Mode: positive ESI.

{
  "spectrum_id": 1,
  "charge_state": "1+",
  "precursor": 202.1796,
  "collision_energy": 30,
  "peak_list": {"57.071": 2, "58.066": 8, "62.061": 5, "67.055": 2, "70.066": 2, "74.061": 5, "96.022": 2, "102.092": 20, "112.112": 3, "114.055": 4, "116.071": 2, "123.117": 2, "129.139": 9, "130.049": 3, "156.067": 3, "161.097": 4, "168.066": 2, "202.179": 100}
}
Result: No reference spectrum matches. No confident formula. Low-mass fragments fit 129.139 C7H17N2+, 116.071 C5H10NO2+, 112.112 C7H14N+, 102.092 C5H12NO+, 74.061 C3H8NO+, 70.066 C4H8N+. tR 1.9 min.

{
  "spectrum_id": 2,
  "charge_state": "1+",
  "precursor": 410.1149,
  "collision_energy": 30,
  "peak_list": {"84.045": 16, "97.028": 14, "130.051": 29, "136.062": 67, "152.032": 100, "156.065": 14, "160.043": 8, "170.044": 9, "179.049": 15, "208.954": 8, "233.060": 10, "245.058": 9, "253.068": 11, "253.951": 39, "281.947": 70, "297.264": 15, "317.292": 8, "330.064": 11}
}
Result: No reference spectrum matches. No confident formula. Low-mass fragments fit 136.062 C5H6N5+, 84.045 C4H6NO+. Commonly read as 136.062 (protonated adenine), 84.045 (glutamate or glutamine fragment), though other structures fit. tR 2.0 min.

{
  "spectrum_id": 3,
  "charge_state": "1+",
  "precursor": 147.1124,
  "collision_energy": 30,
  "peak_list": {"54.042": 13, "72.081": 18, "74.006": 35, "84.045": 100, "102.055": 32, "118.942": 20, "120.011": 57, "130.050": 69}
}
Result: Ion formula C6H15N2O2+; adduct and structure open. Much of the strong signal is not assigned to this ion. tR 1.9 min.

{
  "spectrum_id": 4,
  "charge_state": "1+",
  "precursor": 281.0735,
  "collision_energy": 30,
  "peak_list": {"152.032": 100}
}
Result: Tentative composition C10H14N2NaO6+. Estimated probability 0.89. tR 1.9 min.
Assigned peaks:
  152.032 C5H7NNaO3+

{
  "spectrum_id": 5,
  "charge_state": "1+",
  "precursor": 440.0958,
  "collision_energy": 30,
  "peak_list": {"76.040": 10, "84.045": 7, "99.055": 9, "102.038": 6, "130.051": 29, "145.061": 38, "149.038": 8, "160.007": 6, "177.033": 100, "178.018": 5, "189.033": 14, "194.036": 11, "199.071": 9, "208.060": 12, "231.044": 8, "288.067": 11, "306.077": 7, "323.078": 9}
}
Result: Tentative composition C14H22N3O11S+. Estimated probability 0.66. tR 1.9 min.
Assigned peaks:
  306.077 C10H16N3O6S+
  288.067 C10H14N3O5S+
  231.044 C8H11N2O4S+
  178.018 C5H8NO4S+
  160.007 C5H6NO3S+
  145.061 C5H9N2O3+
  130.051 C5H8NO3+
  102.038 C4H8NS+
  99.055 C4H7N2O+
  84.045 C4H6NO+
  76.040 C2H6NO2+
Structure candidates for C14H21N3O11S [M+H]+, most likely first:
  NC(CCC(=O)NC(CS(=O)C(CC(=O)O)C(=O)O)C(=O)NCC(=O)O)C(=O)O (in silico) (0.15)
  not listed (0.85)

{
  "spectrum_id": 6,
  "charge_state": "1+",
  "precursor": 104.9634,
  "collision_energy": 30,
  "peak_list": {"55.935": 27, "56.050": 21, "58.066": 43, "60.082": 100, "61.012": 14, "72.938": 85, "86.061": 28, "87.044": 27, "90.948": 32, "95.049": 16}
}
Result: Probably not a sample metabolite as such: iron adduct ion, FeCH5O2+. Estimated probability 0.97. tR 1.9 min.

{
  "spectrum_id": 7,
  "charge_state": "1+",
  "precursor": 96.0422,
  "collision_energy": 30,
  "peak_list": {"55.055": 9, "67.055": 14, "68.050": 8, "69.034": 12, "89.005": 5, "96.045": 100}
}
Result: Tentative composition C5H6NO+. tR 1.9 min.

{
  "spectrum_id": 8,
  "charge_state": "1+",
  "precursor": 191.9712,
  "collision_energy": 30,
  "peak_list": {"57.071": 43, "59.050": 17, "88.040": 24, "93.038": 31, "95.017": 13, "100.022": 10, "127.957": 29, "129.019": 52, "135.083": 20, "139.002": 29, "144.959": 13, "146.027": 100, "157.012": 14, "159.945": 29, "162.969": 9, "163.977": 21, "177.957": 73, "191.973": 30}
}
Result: Probably not a sample metabolite as such: iron adduct ion, FeC4H8O5+. Estimated probability 0.96. tR 1.9 min.

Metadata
Organism: Homo sapiens
Instrument: Agilent 6545 QTOF
Preparation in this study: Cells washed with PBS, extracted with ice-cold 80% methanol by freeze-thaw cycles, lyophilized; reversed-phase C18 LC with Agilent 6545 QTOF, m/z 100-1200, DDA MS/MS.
Sample metadata: extract: 80% methanol; material: breast cancer cells; strain: MDA-MB-231; genotype: control (empty vector); chromatography: Reversed phase; Agilent InfityLab Poroshell 120 SB-C18 (100 x 2.1mm, 2.7um)
Project: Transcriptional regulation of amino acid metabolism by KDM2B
